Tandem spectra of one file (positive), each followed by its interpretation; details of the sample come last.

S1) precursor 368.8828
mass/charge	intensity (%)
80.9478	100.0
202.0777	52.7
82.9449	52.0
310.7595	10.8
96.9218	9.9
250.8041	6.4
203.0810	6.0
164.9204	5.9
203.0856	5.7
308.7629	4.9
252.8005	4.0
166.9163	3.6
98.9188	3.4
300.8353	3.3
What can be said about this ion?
Reads as inorganic or metal-containing ion. (p = 0.80). tR 0.7 min.

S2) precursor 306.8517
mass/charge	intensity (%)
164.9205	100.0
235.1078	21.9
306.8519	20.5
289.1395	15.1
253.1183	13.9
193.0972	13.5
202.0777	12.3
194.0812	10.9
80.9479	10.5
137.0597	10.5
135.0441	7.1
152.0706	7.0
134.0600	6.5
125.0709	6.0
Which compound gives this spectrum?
No confident formula. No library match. tR 0.8 min.

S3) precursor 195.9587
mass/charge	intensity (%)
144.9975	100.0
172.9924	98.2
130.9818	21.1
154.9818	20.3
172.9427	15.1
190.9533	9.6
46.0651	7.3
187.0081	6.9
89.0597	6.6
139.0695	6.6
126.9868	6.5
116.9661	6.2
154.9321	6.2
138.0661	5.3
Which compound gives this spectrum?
No confident formula. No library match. tR 1.0 min.

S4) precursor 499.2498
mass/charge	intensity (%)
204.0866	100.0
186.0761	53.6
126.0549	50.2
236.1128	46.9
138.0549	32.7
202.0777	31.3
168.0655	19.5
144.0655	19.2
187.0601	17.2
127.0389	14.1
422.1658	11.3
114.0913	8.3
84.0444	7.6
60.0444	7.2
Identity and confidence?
C20H39N2O12+; most likely C20H35NO12 as [M+NH4]+. No structure assigned. Likely class: Organooxygen compounds. (p = 0.81). tR 2.6 min.
Peak formulas, by exact mass: m/z 422.1658 C17H28NO11+ (C3H11NO lost); m/z 236.1128 C9H18NO6+; m/z 204.0866 C8H14NO5+; m/z 187.0601 C8H11O5+; m/z 186.0761 C8H12NO4+; m/z 168.0655 C8H10NO3+; m/z 144.0655 C6H10NO3+; m/z 138.0549 C7H8NO2+; m/z 127.0389 C6H7O3+; m/z 126.0549 C6H8NO2+; m/z 114.0913 C6H12NO+; m/z 84.0444 C4H6NO+; m/z 60.0444 C2H6NO+

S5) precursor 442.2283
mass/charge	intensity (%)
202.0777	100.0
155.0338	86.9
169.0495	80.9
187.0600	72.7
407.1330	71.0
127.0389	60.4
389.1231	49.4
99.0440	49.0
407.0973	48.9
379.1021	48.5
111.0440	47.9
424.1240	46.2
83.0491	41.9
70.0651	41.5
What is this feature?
Ion formula probably C18H36NO11+. This ion alone may not settle the call. (p = 0.70). tR 2.8 min.
Peak formulas, by exact mass: m/z 187.0600 C8H11O5+; m/z 169.0495 C8H9O4+; m/z 155.0338 C7H7O4+; m/z 127.0389 C6H7O3+; m/z 111.0440 C6H7O2+; m/z 99.0440 C5H7O2+; m/z 83.0491 C5H7O+; m/z 70.0651 C4H8N+

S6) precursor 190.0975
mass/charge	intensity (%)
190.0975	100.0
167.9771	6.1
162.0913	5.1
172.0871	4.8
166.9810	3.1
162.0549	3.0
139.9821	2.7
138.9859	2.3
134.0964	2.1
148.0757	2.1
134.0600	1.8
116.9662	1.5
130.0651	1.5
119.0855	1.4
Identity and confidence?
Ion formula probably C10H12N3O+. The call may need more than this one scan. tR 3.3 min.

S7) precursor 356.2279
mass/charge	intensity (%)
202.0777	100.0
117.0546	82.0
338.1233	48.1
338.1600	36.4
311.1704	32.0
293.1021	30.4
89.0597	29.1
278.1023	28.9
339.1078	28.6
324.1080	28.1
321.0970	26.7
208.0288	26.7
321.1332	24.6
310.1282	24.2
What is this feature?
Precursor loses C2H7N to 311.1704. By mass alone: 117.0546 C5H9O3+, 89.0597 C4H9O2+. Commonly read as 89.0597 (polyethylene glycol unit), though other structures fit. No confident formula. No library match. tR 3.5 min.

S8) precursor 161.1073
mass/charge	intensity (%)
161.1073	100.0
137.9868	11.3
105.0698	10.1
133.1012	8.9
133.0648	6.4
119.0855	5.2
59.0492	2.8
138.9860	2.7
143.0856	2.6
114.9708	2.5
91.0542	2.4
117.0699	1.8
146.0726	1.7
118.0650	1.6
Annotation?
Ion formula probably C10H13N2+. tR 3.6 min.

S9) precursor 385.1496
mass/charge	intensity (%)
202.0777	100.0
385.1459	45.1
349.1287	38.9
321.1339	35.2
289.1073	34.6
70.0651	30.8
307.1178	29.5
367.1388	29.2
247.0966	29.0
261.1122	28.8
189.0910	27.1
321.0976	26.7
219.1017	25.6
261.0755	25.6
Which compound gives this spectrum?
Precursor loses H2O to 367.1388, 2 H2O to 349.1287, CH2O2 + H2O to 321.1339. By mass alone: 70.0651 C4H8N+. Commonly read as 70.0651 (proline immonium), though other structures fit. No confident formula. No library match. tR 3.7 min.

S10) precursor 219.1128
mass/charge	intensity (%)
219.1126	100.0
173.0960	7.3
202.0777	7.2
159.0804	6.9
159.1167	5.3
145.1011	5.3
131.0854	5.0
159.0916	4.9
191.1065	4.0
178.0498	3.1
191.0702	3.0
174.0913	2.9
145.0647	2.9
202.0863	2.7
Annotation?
C12H15N2O2+; most likely C12H14N2O2 as [M+H]+. No structure assigned. (p = 0.88). tR 4.0 min.
Peak formulas, by exact mass: m/z 219.1126 C12H15N2O2+ precursor; m/z 174.0913 C11H12NO+ (CH3NO lost); m/z 159.0916 C10H11N2+ (C2H4O2 lost); m/z 159.0804 C11H11O+ (CH4N2O lost); m/z 145.1011 C11H13+ (CH2N2O2 lost); m/z 145.0647 C10H9O+ (C2H6N2O lost); m/z 131.0854 C10H11+ (C2H4N2O2 lost)

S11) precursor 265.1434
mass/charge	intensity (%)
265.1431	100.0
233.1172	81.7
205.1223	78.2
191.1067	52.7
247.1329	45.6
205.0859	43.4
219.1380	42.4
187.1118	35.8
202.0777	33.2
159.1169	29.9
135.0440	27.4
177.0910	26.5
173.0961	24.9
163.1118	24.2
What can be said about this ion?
The ion is C15H21O4+. A better scan would help confirm this. (p = 0.98). tR 6.1 min.
Peak formulas, by exact mass: m/z 265.1431 C15H21O4+ precursor; m/z 247.1329 C15H19O3+ (H2O lost); m/z 233.1172 C14H17O3+ (CH4O lost); m/z 219.1380 C14H19O2+ (CH2O2 lost); m/z 205.1223 C13H17O2+ (C2H4O2 lost); m/z 205.0859 C12H13O3+ (C3H8O lost); m/z 191.1067 C12H15O2+ (C3H6O2 lost); m/z 187.1118 C13H15O+ (C2H6O3 lost); m/z 177.0910 C11H13O2+ (C4H8O2 lost); m/z 173.0961 C12H13O+ (C3H8O3 lost); m/z 163.1118 C11H15O+; m/z 159.1169 C12H15+; m/z 135.0440 C8H7O2+

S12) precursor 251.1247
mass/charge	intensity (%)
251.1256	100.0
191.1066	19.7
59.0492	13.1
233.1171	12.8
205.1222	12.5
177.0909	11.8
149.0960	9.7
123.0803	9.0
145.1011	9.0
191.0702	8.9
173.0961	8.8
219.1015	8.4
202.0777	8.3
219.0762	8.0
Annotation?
C12H20NaO4+; most likely C12H20O4 as [M+Na]+. No structure assigned. (p = 0.86). tR 6.1 min.
Peak formulas, by exact mass: m/z 251.1256 C12H20NaO4+ precursor; m/z 191.1066 C12H15O2+ (H5NaO2 lost); m/z 177.0909 C11H13O2+ (CH7NaO2 lost); m/z 173.0961 C12H13O+ (H7NaO3 lost); m/z 149.0960 C10H13O+; m/z 145.1011 C11H13+; m/z 59.0492 C3H7O+

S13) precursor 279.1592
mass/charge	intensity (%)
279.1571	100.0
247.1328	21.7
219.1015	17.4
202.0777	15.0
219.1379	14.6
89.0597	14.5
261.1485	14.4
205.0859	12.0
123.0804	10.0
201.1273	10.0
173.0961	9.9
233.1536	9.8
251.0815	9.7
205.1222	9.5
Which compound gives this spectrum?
Precursor loses H2O to 261.1485, CH4O to 247.1328, CH2O2 to 233.1536, C2H4O2 to 219.1379. By mass alone: 89.0597 C4H9O2+. Commonly read as 89.0597 (polyethylene glycol unit), though other structures fit. No confident formula. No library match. tR 7.3 min.

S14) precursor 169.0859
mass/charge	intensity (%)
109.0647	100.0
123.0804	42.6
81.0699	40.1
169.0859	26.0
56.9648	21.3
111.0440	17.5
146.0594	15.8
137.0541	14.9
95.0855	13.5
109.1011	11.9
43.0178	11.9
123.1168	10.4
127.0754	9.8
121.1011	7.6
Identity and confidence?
C9H13O3+; most likely C9H12O3 as [M+H]+. No structure assigned. (p = 0.80). tR 7.5 min.
Peak formulas, by exact mass: m/z 169.0859 C9H13O3+ precursor; m/z 127.0754 C7H11O2+ (C2H2O lost); m/z 111.0440 C6H7O2+ (C3H6O lost); m/z 109.0647 C7H9O+ (C2H4O2 lost); m/z 95.0855 C7H11+ (C2H2O3 lost); m/z 81.0699 C6H9+ (C3H4O3 lost); m/z 43.0178 C2H3O+
Structure candidates for C9H12O3 [M+H]+, most likely first: 3-methyl-2-(3-oxobutyl)-2H-furan-5-one, CC(=O)CCC1OC(=O)C=C1C: 27%; 3,5-dimethyl-5-(2-oxopropyl)furan-2-one, CC(=O)CC1(C)C=C(C)C(=O)O1: 14%; CC(=O)CCC1=C(C)COC1=O (in silico): 5%; something else: 54%

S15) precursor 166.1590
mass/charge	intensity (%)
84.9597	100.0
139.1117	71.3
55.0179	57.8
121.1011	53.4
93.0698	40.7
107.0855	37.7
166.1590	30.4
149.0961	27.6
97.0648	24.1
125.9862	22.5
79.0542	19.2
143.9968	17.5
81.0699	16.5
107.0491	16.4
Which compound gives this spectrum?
Ion formula probably C11H20N+. Possibly formed in the source. Much of the strong signal is not assigned to this ion. tR 7.7 min.

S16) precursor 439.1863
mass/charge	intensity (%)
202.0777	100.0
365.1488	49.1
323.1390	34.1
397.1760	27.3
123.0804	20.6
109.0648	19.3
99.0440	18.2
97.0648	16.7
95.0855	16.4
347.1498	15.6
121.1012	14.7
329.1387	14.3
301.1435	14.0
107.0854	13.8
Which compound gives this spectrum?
Precursor loses C2H2O to 397.1760. Tentative formulas, best first: C24H27N2O6+ (96% of fragment height). Top candidate: [M+H]+ of C24H26N2O6. If C24H27N2O6+: main product ions: 397.1760 C22H25N2O5+, 365.1488 C21H21N2O4+, 347.1498 C19H23O6+, 329.1387 C19H21O5+, 323.1390 C19H19N2O3+, 301.1435 C18H21O4+, 109.0648 C7H9O+, 107.0854 C8H11+, 99.0440 C5H7O2+, 97.0648 C6H9O+, 95.0855 C7H11+. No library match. tR 7.8 min.

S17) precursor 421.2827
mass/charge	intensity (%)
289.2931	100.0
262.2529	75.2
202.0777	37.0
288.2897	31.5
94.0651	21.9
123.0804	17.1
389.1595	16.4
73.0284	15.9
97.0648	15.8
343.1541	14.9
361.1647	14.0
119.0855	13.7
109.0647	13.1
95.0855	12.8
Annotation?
By mass alone: 119.0855 C9H11+, 109.0647 C7H9O+, 97.0648 C6H9O+, 95.0855 C7H11+, 94.0651 C6H8N+, 73.0284 C3H5O2+. No confident formula. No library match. tR 7.8 min.

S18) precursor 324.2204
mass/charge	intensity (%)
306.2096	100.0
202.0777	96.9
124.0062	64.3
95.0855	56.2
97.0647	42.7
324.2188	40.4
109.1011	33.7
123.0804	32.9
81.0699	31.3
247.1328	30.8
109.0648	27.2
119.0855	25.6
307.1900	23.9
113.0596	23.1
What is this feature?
C15H34NO4S+; most likely C15H33NO4S as [M+H]+. No structure assigned. Likely class: Organic sulfonic acids and derivatives. A better scan would help confirm this. (p = 0.92). tR 8.2 min.
Peak formulas, by exact mass: m/z 324.2188 C15H34NO4S+ precursor; m/z 306.2096 C15H32NO3S+ (H2O lost); m/z 124.0062 C2H6NO3S+; m/z 119.0855 C9H11+; m/z 113.0596 C6H9O2+; m/z 109.1011 C8H13+; m/z 109.0648 C7H9O+; m/z 97.0647 C6H9O+; m/z 95.0855 C7H11+; m/z 81.0699 C6H9+
Structure candidates for C15H33NO4S [M+H]+, most likely first: CCCCCCCCCCCCC(O)C(N)CS(=O)(=O)O (in silico): 15%; something else: 85%

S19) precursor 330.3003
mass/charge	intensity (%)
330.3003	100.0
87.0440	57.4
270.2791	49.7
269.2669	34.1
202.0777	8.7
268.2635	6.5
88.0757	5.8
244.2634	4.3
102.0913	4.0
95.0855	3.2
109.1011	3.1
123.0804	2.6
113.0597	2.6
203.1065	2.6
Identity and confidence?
Ion formula probably C19H40NO3+. (p = 0.68). tR 8.9 min.
Peak formulas, by exact mass: m/z 330.3003 C19H40NO3+ precursor; m/z 270.2791 C17H36NO+ (C2H4O2 lost); m/z 268.2635 C17H34NO+ (C2H6O2 lost); m/z 244.2634 C15H34NO+ (C4H6O2 lost); m/z 113.0597 C6H9O2+; m/z 109.1011 C8H13+; m/z 102.0913 C5H12NO+; m/z 95.0855 C7H11+; m/z 88.0757 C4H10NO+; m/z 87.0440 C4H7O2+
Structure candidates for C19H40NO3 [M]+, most likely first: CCCCCCCCCCCC[N+](C)(CCO)CCOC(C)=O (in silico): 10%; something else: 90%

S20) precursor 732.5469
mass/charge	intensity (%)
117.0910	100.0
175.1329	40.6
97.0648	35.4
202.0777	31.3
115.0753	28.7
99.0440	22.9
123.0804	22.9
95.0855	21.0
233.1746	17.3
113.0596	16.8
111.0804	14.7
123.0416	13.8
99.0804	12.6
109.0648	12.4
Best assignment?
[M+NH4]+ of C36H74O13; best candidate, uncertain: PPG (12), CC(O)COC(C)COC(C)COC(C)COC(C)COC(C)COC(C)COC(C)COC(C)COC(C)COC(C)COC(C)CO. A better scan would help confirm this. (p = 0.70). tR 9.3 min.
Peak formulas, by exact mass: m/z 233.1746 C12H25O4+; m/z 175.1329 C9H19O3+; m/z 117.0910 C6H13O2+; m/z 115.0753 C6H11O2+; m/z 113.0596 C6H9O2+; m/z 111.0804 C7H11O+; m/z 109.0648 C7H9O+; m/z 99.0804 C6H11O+; m/z 99.0440 C5H7O2+; m/z 97.0648 C6H9O+; m/z 95.0855 C7H11+
Structure candidates for C36H74O13 [M+NH4]+, most likely first: PPG (12), CC(O)COC(C)COC(C)COC(C)COC(C)COC(C)COC(C)COC(C)COC(C)COC(C)COC(C)COC(C)CO: 70%; something else: 30%

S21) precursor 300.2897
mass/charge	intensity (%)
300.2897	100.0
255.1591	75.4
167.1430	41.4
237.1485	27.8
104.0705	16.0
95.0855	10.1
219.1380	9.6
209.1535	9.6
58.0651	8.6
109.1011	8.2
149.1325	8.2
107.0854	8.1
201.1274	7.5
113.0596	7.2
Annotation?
Ion formula probably C18H38NO2+. Much of the strong signal is not assigned to this ion. tR 9.3 min.

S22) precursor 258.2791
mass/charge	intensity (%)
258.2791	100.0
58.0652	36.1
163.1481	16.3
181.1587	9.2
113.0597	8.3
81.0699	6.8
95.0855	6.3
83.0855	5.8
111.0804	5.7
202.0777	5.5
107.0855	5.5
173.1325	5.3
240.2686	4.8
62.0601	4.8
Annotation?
Ion formula probably C16H36NO+. (p = 0.81). tR 9.3 min.
Peak formulas, by exact mass: m/z 258.2791 C16H36NO+ precursor; m/z 240.2686 C16H34N+ (H2O lost); m/z 95.0855 C7H11+; m/z 83.0855 C6H11+; m/z 81.0699 C6H9+; m/z 62.0601 C2H8NO+; m/z 58.0652 C3H8N+

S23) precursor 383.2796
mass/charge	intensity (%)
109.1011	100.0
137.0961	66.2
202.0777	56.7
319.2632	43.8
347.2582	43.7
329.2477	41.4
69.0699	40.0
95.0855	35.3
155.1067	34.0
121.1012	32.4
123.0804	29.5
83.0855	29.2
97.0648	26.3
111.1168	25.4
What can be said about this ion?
C22H39O5+; most likely C22H38O5 as [M+H]+. No structure assigned. (p = 0.88). tR 9.6 min.
Peak formulas, by exact mass: m/z 347.2582 C22H35O3+ (2 H2O lost); m/z 329.2477 C22H33O2+ (3 H2O lost); m/z 319.2632 C21H35O2+ (CH2O2 + H2O lost); m/z 155.1067 C9H15O2+; m/z 137.0961 C9H13O+; m/z 111.1168 C8H15+; m/z 109.1011 C8H13+; m/z 97.0648 C6H9O+; m/z 95.0855 C7H11+; m/z 83.0855 C6H11+; m/z 69.0699 C5H9+

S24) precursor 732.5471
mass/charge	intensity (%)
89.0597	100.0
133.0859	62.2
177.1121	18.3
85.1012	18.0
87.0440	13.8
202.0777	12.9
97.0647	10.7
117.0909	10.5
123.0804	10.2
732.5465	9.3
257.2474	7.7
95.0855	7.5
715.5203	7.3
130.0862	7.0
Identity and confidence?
[M+NH4]+ of C36H74O13; a weak lead is CCCCCCCCCCCCOCCOCCOCCOCCOCCOCCOCCOCCOCCOCCOCCOCCO or something close to it. Likely class: Organooxygen compounds. (p = 0.52). tR 10.5 min.
Peak formulas, by exact mass: m/z 732.5465 C36H78NO13+ precursor; m/z 715.5203 C36H75O13+ (NH3 lost); m/z 257.2474 C16H33O2+; m/z 177.1121 C8H17O4+; m/z 133.0859 C6H13O3+; m/z 117.0909 C6H13O2+; m/z 97.0647 C6H9O+; m/z 95.0855 C7H11+; m/z 89.0597 C4H9O2+; m/z 87.0440 C4H7O2+; m/z 85.1012 C6H13+
Structure candidates for C36H74O13 [M+NH4]+, most likely first: CCCCCCCCCCCCOCCOCCOCCOCCOCCOCCOCCOCCOCCOCCOCCOCCO: 52%; something else: 48%

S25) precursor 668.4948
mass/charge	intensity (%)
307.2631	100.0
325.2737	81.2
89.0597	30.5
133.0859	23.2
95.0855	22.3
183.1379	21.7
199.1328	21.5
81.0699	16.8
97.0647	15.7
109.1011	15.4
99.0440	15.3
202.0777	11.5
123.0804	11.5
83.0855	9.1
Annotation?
C34H70NO11+; most likely C34H66O11 as [M+NH4]+. No structure assigned. (p = 0.79). tR 10.6 min.
Peak formulas, by exact mass: m/z 325.2737 C20H37O3+; m/z 307.2631 C20H35O2+; m/z 199.1328 C11H19O3+; m/z 183.1379 C11H19O2+; m/z 133.0859 C6H13O3+; m/z 109.1011 C8H13+; m/z 99.0440 C5H7O2+; m/z 97.0647 C6H9O+; m/z 95.0855 C7H11+; m/z 89.0597 C4H9O2+; m/z 83.0855 C6H11+; m/z 81.0699 C6H9+
Structure candidates for C34H66O11 [M+NH4]+, most likely first: CCCCCCC(O)CC=CCCCCCCCC(=O)OCCOCCOCCOCCOCCOCCOCCOCCO (in silico): 13%; something else: 87%

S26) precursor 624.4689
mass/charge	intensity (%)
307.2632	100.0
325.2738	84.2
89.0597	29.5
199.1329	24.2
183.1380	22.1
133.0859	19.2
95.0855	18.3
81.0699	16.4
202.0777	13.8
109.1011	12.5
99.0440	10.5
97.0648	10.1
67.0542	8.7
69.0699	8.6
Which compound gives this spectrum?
C32H66NO10+; most likely C32H62O10 as [M+NH4]+. No structure assigned. (p = 0.90). tR 10.6 min.
Peak formulas, by exact mass: m/z 325.2738 C20H37O3+; m/z 307.2632 C20H35O2+; m/z 199.1329 C11H19O3+; m/z 183.1380 C11H19O2+; m/z 133.0859 C6H13O3+; m/z 109.1011 C8H13+; m/z 99.0440 C5H7O2+; m/z 97.0648 C6H9O+; m/z 95.0855 C7H11+; m/z 89.0597 C4H9O2+; m/z 81.0699 C6H9+; m/z 69.0699 C5H9+; m/z 67.0542 C5H7+
Structure candidates for C32H62O10 [M+NH4]+, most likely first: CCCCCCC(O)CC=CCCCCCCCC(=O)OCCOCCOCCOCCOCCOCCOCCO (in silico): 10%; something else: 90%

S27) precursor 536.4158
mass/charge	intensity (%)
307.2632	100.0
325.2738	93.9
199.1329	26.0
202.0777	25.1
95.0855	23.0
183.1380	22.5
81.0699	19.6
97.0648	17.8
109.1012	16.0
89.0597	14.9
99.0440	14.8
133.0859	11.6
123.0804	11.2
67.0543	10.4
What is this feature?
Ion formula probably C28H58NO8+. tR 10.7 min.

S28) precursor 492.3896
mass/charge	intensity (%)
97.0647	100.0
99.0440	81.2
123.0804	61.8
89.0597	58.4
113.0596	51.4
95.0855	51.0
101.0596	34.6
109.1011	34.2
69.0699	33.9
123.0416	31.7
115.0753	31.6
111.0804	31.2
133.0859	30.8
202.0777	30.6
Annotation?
Tentative formulas, best first: C26H54NO7+ (96% of fragment height). Top candidate: [M+NH4]+ of C26H50O7. If C26H54NO7+: fragment formulas: 115.0753 C6H11O2+, 113.0596 C6H9O2+, 111.0804 C7H11O+, 109.1011 C8H13+, 101.0596 C5H9O2+, 99.0440 C5H7O2+, 97.0647 C6H9O+, 95.0855 C7H11+, 69.0699 C5H9+. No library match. tR 10.7 min.

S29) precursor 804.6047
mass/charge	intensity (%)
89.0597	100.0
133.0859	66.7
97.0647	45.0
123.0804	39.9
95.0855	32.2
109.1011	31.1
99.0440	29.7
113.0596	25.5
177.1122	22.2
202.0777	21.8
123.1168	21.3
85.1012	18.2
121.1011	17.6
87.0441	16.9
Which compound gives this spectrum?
By mass alone: 133.0859 C6H13O3+, 123.1168 C9H15+, 113.0596 C6H9O2+, 109.1011 C8H13+, 99.0440 C5H7O2+, 97.0647 C6H9O+, 95.0855 C7H11+, 89.0597 C4H9O2+, 87.0441 C4H7O2+, 85.1012 C6H13+. Commonly read as 133.0859 (polyethylene glycol unit), 89.0597 (polyethylene glycol unit), though other structures fit. No confident formula. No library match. tR 11.2 min.

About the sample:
Source given for the study: environmental samples
Study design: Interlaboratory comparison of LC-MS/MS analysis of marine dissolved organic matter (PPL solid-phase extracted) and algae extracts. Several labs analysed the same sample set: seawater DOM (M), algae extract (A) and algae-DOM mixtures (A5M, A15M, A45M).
Extract: PPL solid-phase extraction
Material: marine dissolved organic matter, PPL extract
Method: laboratory 19
Data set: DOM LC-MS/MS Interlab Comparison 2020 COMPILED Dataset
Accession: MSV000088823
